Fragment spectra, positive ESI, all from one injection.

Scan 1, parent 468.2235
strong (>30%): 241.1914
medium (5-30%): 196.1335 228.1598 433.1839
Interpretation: Ion formula C23H34NO9+; adduct and structure open. RT = 6.8 min

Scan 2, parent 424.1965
strong (>30%): 329.1382 [C19H21O5+ (loss of C2H9NO3)] 343.1540 [C20H23O5+ (loss of CH7NO3)] 357.1331 [C20H21O6+ (loss of CH9NO2)] 361.1645 [C20H25O6+ (loss of CH5NO2)] 371.1858 375.1435 [C20H23O7+ (loss of CH7NO)] 389.1585 389.1977 407.1695 [C21H27O8+ (loss of NH3)] 407.2099
Interpretation: C21H30NO8+; most likely C21H26O8 as [M+NH4]+. No structure assigned. Confidence 0.93. RT = 7.1 min

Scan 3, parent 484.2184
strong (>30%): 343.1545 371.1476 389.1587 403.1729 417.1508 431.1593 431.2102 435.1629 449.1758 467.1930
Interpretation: C23H34NO10+; most likely C23H30O10 as [M+NH4]+. No structure assigned. RT = 6.4 min

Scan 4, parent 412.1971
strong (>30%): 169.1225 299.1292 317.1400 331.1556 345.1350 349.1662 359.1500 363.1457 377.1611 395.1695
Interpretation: C20H30NO8+; most likely C20H26O8 as [M+NH4]+. No structure assigned. RT = 6.6 min

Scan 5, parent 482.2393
strong (>30%): 241.1913 269.2221 369.1709 [C22H25O5+] 387.1825 401.1961 [C23H29O6+ (loss of CH7NO3)] 415.1765 [C23H27O7+ (loss of CH9NO2)] 429.1817 429.2317 433.1916 447.1997
Interpretation: Ion formula C24H36NO9+; adduct and structure open. Confidence 1.00. RT = 7.4 min

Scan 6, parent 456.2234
strong (>30%): 329.1388 [C19H21O5+] 343.1543 [C20H23O5+] 361.1651 [C20H25O6+ (loss of C2H9NO3)] 371.1494 [C21H23O6+ (loss of CH11NO3)] 375.1812 [C21H27O6+ (loss of CH7NO3)] 389.1617 403.1732 407.1764 421.1892 439.2048
Interpretation: C22H34NO9+; most likely C22H30O9 as [M+NH4]+. No structure assigned. Confidence 0.95. RT = 6.5 min

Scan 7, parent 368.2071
strong (>30%): 165.0913 [C10H13O2+] 262.1078 287.1640 [C18H23O3+ (loss of CH7NO3)] 333.1701 [C19H25O5+ (loss of H2O + NH3)] 351.1808 [C19H27O6+ (loss of NH3)]
medium (5-30%): 294.1339 [C15H20NO5+ (loss of C4H10O)] 305.1751 [C18H25O4+ (loss of CH5NO2)] 315.1592 [C19H23O4+ (loss of 2 H2O + NH3)] 333.1328 351.1432
Interpretation: C19H30NO6+; most likely C19H26O6 as [M+NH4]+. No structure assigned. Confidence 0.97. RT = 6.9 min

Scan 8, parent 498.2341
strong (>30%): 95.0856 [C7H11+] 109.0649 [C7H9O+] 119.0856 [C9H11+] 385.1651 [C22H25O6+] 403.1748 [C22H27O7+ (loss of C2H9NO3)] 431.1650 445.1741 449.1802 [C23H29O9+ (loss of CH7NO)] 463.1924 481.2072 [C24H33O10+ (loss of NH3)]
Interpretation: C24H36NO10+; most likely C24H32O10 as [M+NH4]+. No structure assigned. Confidence 0.95. RT = 7.0 min

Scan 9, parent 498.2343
strong (>30%): 99.0440 [C5H7O2+] 109.0650 [C7H9O+] 320.1864 [C18H26NO4+] 385.1651 [C22H25O6+] 403.1776 417.1946 431.1728 445.1821 463.2001 481.2145
Interpretation: Ion formula C24H36NO10+; adduct and structure open. Confidence 1.00. RT = 6.3 min

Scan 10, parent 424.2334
strong (>30%): 329.1383 [C19H21O5+ (loss of C3H13NO2)] 343.1911 [C21H27O4+ (loss of CH7NO3)] 357.1330 361.1644 [C20H25O6+ (loss of C2H9NO)] 371.1859 [C22H27O5+ (loss of 2 H2O + NH3)] 375.1434 389.1581 389.1976 407.1693 407.2090
Interpretation: C22H34NO7+; most likely C22H30O7 as [M+NH4]+. No structure assigned. Confidence 0.98. RT = 7.2 min

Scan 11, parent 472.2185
strong (>30%): 341.1384 [C20H21O5+] 345.1331 [C19H21O6+] 359.1493 [C20H23O6+] 377.1598 [C20H25O7+ (loss of C2H9NO3)] 387.1400 391.1774 405.1520 419.1640 423.1650 [C21H27O9+ (loss of CH7NO)] 437.1782
Interpretation: Ion formula C22H34NO10+; adduct and structure open. Confidence 1.00. RT = 6.3 min

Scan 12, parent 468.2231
strong (>30%): 355.1541 [C21H23O5+] 373.1646 [C21H25O6+ (loss of C2H9NO3)] 401.1563 405.1913 [C22H29O7+ (loss of CH5NO2)] 415.1652 415.2217 [C20H33NO8+•] 419.1693 [C22H27O8+ (loss of CH7NO)] 433.1782 433.2271 451.1960 [C23H31O9+ (loss of NH3)]
Interpretation: Ion formula C23H34NO9+; adduct and structure open. Confidence 1.00. RT = 7.3 min

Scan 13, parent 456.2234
strong (>30%): 315.1589 [C19H23O4+] 343.1539 [C20H23O5+] 357.1695 [C21H25O5+ (loss of CH9NO4)] 361.1650 [C20H25O6+ (loss of C2H9NO3)] 375.1805 [C21H27O6+ (loss of CH7NO3)] 389.1600 [C21H25O7+ (loss of CH9NO2)] 393.1921 [C21H29O7+ (loss of CH5NO2)] 403.1744 [C22H27O7+ (loss of 2 H2O + NH3)] 407.1768 421.1903
Interpretation: C22H34NO9+; most likely C22H30O9 as [M+NH4]+. No structure assigned. Confidence 0.95. RT = 6.4 min

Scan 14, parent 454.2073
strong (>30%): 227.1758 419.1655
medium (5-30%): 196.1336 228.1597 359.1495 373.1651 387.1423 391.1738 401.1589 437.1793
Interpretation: Ion formula C22H32NO9+; adduct and structure open. RT = 6.4 min

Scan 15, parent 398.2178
strong (>30%): 89.0599 [C4H9O2+] 99.0442 [C5H7O2+] 169.1226 [C10H17O2+]
medium (5-30%): 133.0861 [C6H13O3+] 143.1069 [C8H15O2+] 317.1753 [C19H25O4+ (loss of CH7NO3)] 345.1703 [C20H25O5+ (loss of 2 H2O + NH3)] 363.1434 363.1814 [C20H27O6+ (loss of H2O + NH3)] 381.1921 [C20H29O7+ (loss of NH3)]
Interpretation: C20H32NO7+; most likely C20H28O7 as [M+NH4]+. No structure assigned. Confidence 0.86. RT = 6.8 min

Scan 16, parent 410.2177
strong (>30%): 129.0911 [C7H13O2+] 183.1382 [C11H19O2+]
medium (5-30%): 89.0599 [C4H9O2+] 101.0598 [C5H9O2+] 117.0547 [C5H9O3+] 133.0861 [C6H13O3+] 141.0911 [C8H13O2+] 377.1591 377.1978 395.1707
Interpretation: Ion formula probably C21H32NO7+. Confidence 0.72. RT = 7.2 min

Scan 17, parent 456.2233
strong (>30%): 315.1593 [C19H23O4+] 343.1545 [C20H23O5+] 361.1650 [C20H25O6+ (loss of C2H9NO3)] 375.1807 [C21H27O6+ (loss of CH7NO3)] 389.1606 [C21H25O7+ (loss of CH9NO2)] 393.1957 403.1722 407.1735 421.1878 439.2028
Interpretation: C22H34NO9+; most likely C22H30O9 as [M+NH4]+. No structure assigned. Confidence 0.94. RT = 6.8 min

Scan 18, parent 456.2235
strong (>30%): 117.0547 [C5H9O3+] 129.0911 [C7H13O2+] 273.1216 [C12H19NO6+•] 343.1545 [C20H23O5+] 361.1646 [C20H25O6+ (loss of C2H9NO3)] 389.1595 [C21H25O7+ (loss of CH9NO2)] 403.1685 407.1714 [C21H27O8+ (loss of CH7NO)] 421.1826 439.2000
Interpretation: Ion formula C22H34NO9+; adduct and structure open. Confidence 1.00. RT = 7.3 min

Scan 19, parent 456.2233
strong (>30%): 117.0548 [C5H9O3+] 155.1068 [C9H15O2+] 421.1843
medium (5-30%): 99.0442 [C5H7O2+] 101.0599 [C5H9O2+] 343.1543 [C20H23O5+] 361.1650 [C20H25O6+ (loss of C2H9NO3)] 389.1596 [C21H25O7+ (loss of CH9NO2)] 403.1695 407.1710 [C21H27O8+ (loss of CH7NO)]
Interpretation: C22H34NO9+; most likely C22H30O9 as [M+NH4]+. No structure assigned. Confidence 0.89. RT = 7.2 min

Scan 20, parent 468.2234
strong (>30%): 355.1541 [C21H23O5+] 373.1648 [C21H25O6+ (loss of C2H9NO3)] 383.1465 387.1780 401.1571 405.1910 [C22H29O7+ (loss of CH5NO2)] 415.1666 419.1694 [C22H27O8+ (loss of CH7NO)] 433.1801 451.1944
Interpretation: C23H34NO9+; most likely C23H30O9 as [M+NH4]+. No structure assigned. Confidence 0.94. RT = 7.2 min

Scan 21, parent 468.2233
strong (>30%): 227.1755 355.1547 [C21H23O5+] 369.1700 [C22H25O5+ (loss of CH9NO4)] 373.1654 [C21H25O6+ (loss of C2H9NO3)] 387.1809 [C22H27O6+ (loss of CH7NO3)] 401.1625 415.1717 419.1751 433.1877 451.2028
Interpretation: C23H34NO9+; most likely C23H30O9 as [M+NH4]+. No structure assigned. Confidence 0.94. RT = 6.4 min

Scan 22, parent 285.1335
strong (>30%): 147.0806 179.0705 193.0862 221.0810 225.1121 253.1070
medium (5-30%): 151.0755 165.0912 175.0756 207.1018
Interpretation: Mass differences fit CH4O to 253.1070, C2H4O2 to 225.1121. Low-mass fragments fit 165.0912 C10H13O2+, 151.0755 C9H11O2+. RT = 7.1 min

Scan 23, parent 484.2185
strong (>30%): 343.1545 [C20H23O5+] 371.1481 389.1589 [C21H25O7+ (loss of C2H9NO3)] 403.1747 [C22H27O7+ (loss of CH7NO3)] 417.1503 421.1860 [C22H29O8+ (loss of CH5NO2)] 431.1599 435.1628 449.1758 467.1888
Interpretation: Ion formula C23H34NO10+; adduct and structure open. Confidence 1.00. RT = 6.5 min

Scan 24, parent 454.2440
strong (>30%): 359.1486 [C20H23O6+ (loss of C3H13NO2)] 373.1640 [C21H25O6+ (loss of C2H11NO2)] 373.2020 [C22H29O5+ (loss of CH7NO3)] 387.1392 391.1721 401.1967 [C23H29O6+ (loss of 2 H2O + NH3)] 405.1501 419.1689 419.2090 437.1730
Interpretation: Ion formula C23H36NO8+; adduct and structure open. Confidence 1.00. RT = 7.0 min

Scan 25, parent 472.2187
strong (>30%): 117.0547 [C5H9O3+] 299.1280 345.1332 [C19H21O6+] 359.1488 [C20H23O6+] 377.1594 [C20H25O7+ (loss of C2H9NO3)] 391.1765 [C21H27O7+ (loss of CH7NO3)] 405.1517 419.1624 423.1646 [C21H27O9+ (loss of CH7NO)] 437.1781
Interpretation: C22H34NO10+; most likely C22H30O10 as [M+NH4]+. No structure assigned. Confidence 0.94. RT = 6.7 min

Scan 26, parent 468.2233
strong (>30%): 327.1594 [C20H23O4+] 355.1542 [C21H23O5+] 373.1649 [C21H25O6+ (loss of C2H9NO3)] 387.1809 [C22H27O6+ (loss of CH7NO3)] 401.1580 405.1917 [C22H29O7+ (loss of CH5NO2)] 415.1664 419.1716 [C22H27O8+ (loss of CH7NO)] 433.1832 451.2010
Interpretation: C23H34NO9+; most likely C23H30O9 as [M+NH4]+. No structure assigned. Confidence 0.95. RT = 6.9 min

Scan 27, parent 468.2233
strong (>30%): 155.0705 [C8H11O3+] 355.1543 [C21H23O5+] 373.1662 387.1801 [C22H27O6+ (loss of CH7NO3)] 401.1597 [C22H25O7+ (loss of CH9NO2)] 405.1951 415.1714 419.1770 433.1844 451.2019
Interpretation: C23H34NO9+; most likely C23H30O9 as [M+NH4]+. No structure assigned. Confidence 0.98. RT = 6.6 min

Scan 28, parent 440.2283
strong (>30%): 137.0599 [C8H9O2+] 169.0864 [C9H13O3+] 201.1122 [C10H17O4+] 327.1595 [C20H23O4+] 345.1701 [C20H25O5+ (loss of C2H9NO3)] 359.1859 [C21H27O5+ (loss of CH7NO3)] 373.1653 [C21H25O6+ (loss of CH9NO2)] 387.1802 [C22H27O6+ (loss of 2 H2O + NH3)] 405.1916 [C22H29O7+ (loss of H2O + NH3)] 423.2094
Interpretation: C22H34NO8+; most likely C22H30O8 as [M+NH4]+. No structure assigned. Confidence 0.89. RT = 7.1 min

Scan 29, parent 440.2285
strong (>30%): 327.1602 [C20H23O4+] 341.1756 [C21H25O4+ (loss of CH9NO4)] 345.1335 [C19H21O6+ (loss of C3H13NO2)] 345.1713 359.1865 [C21H27O5+ (loss of CH7NO3)] 377.1594 [C20H25O7+ (loss of C2H9NO)] 387.1814 [C22H27O6+ (loss of 2 H2O + NH3)] 405.1530 405.1929 423.1541
Interpretation: C22H34NO8+; most likely C22H30O8 as [M+NH4]+. No structure assigned. Confidence 0.96. RT = 6.6 min

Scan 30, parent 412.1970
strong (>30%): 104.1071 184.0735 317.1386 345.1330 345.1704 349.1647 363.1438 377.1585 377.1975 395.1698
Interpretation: Mass differences fit NH3 to 395.1698. Low-mass fragments fit 104.1071 C5H14NO+. Commonly read as 104.1071 (choline), though other structures fit. RT = 7.3 min

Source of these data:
Source given for the study: Ocean Environmental Samples
Acquired on: Q Exactive
This injection: method: Q Exactive
Data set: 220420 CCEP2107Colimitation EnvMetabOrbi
